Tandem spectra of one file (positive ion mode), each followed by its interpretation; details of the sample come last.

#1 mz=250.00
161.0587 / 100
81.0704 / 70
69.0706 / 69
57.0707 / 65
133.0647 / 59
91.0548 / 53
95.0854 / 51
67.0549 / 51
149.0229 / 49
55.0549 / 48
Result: Unassigned. Eluted at 11.2 min.

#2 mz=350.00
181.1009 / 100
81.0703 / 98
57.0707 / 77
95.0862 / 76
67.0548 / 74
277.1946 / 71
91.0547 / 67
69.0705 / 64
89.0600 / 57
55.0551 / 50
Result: By mass alone: 91.0547 C7H7+, 89.0600 C4H9O2+, 81.0703 C6H9+. Commonly read as 91.0547 (benzyl or tropylium), 89.0600 (polyethylene glycol unit), though other structures fit. Eluted at 11.2 min.

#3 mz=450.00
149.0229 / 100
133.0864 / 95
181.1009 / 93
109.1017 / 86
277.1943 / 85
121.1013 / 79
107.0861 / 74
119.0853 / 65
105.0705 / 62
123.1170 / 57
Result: By mass alone: 123.1170 C9H15+, 119.0853 C9H11+, 109.1017 C8H13+, 107.0861 C8H11+. Eluted at 11.2 min.

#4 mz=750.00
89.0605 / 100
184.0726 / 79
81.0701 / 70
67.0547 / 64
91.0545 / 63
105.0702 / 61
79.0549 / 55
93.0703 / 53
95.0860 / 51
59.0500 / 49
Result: By mass alone: 105.0702 C8H9+, 95.0860 C7H11+, 93.0703 C7H9+, 91.0545 C7H7+, 81.0701 C6H9+, 67.0547 C5H7+. Commonly read as 91.0545 (benzyl or tropylium), though other structures fit. Eluted at 11.2 min.

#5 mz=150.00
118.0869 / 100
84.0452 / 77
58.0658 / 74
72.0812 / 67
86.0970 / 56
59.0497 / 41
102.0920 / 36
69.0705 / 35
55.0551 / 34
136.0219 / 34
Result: Unknown. Eluted at 11.2 min.

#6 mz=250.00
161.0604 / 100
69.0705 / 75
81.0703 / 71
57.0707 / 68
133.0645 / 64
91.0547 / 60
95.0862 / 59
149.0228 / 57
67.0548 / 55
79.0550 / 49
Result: Unknown. Eluted at 11.2 min.

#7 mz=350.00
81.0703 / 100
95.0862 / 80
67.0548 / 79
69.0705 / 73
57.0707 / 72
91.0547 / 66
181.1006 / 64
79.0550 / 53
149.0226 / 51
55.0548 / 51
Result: By mass alone: 91.0547 C7H7+, 81.0703 C6H9+. Commonly read as 91.0547 (benzyl or tropylium), though other structures fit. Eluted at 11.2 min.

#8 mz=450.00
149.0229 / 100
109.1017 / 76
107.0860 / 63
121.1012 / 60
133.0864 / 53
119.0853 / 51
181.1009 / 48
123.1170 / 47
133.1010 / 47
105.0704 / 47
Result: By mass alone: 123.1170 C9H15+, 119.0853 C9H11+, 109.1017 C8H13+, 107.0860 C8H11+. Eluted at 11.2 min.

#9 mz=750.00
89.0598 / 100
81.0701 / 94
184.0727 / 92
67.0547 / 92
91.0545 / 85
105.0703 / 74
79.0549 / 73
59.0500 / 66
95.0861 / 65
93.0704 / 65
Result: By mass alone: 105.0703 C8H9+, 95.0861 C7H11+, 93.0704 C7H9+, 91.0545 C7H7+, 89.0598 C4H9O2+, 81.0701 C6H9+, 67.0547 C5H7+. Commonly read as 91.0545 (benzyl or tropylium), 89.0598 (polyethylene glycol unit), though other structures fit. Eluted at 11.2 min.

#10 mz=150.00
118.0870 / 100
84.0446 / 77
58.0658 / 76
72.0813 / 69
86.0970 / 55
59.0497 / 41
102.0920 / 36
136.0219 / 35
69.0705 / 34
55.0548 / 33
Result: Unknown. Eluted at 11.2 min.

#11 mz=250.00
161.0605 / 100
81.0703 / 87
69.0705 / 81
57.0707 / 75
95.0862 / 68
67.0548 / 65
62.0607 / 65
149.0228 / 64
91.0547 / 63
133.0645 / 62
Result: Not annotated. Eluted at 11.2 min.

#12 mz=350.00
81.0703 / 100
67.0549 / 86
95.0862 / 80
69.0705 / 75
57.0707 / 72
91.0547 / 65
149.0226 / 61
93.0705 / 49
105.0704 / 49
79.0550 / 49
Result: By mass alone: 105.0704 C8H9+, 91.0547 C7H7+, 81.0703 C6H9+. Commonly read as 91.0547 (benzyl or tropylium), though other structures fit. Eluted at 11.2 min.

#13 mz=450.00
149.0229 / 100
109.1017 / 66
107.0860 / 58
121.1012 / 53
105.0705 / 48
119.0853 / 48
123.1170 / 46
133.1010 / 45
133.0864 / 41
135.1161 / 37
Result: By mass alone: 123.1170 C9H15+, 119.0853 C9H11+, 109.1017 C8H13+, 107.0860 C8H11+. Eluted at 11.2 min.

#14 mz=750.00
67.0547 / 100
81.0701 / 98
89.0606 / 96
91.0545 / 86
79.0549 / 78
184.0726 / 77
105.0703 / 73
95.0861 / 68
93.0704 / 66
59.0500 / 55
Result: By mass alone: 105.0703 C8H9+, 95.0861 C7H11+, 93.0704 C7H9+, 91.0545 C7H7+, 81.0701 C6H9+, 67.0547 C5H7+. Commonly read as 91.0545 (benzyl or tropylium), though other structures fit. Eluted at 11.2 min.

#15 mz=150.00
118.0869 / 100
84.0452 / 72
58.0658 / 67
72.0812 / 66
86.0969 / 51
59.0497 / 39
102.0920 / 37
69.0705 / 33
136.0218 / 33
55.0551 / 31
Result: Not annotated. Eluted at 11.2 min.

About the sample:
Study organism: Water
Study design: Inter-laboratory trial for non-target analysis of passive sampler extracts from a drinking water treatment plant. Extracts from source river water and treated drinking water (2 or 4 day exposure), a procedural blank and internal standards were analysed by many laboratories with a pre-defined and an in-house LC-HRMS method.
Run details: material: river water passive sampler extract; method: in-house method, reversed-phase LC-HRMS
Keywords: Network
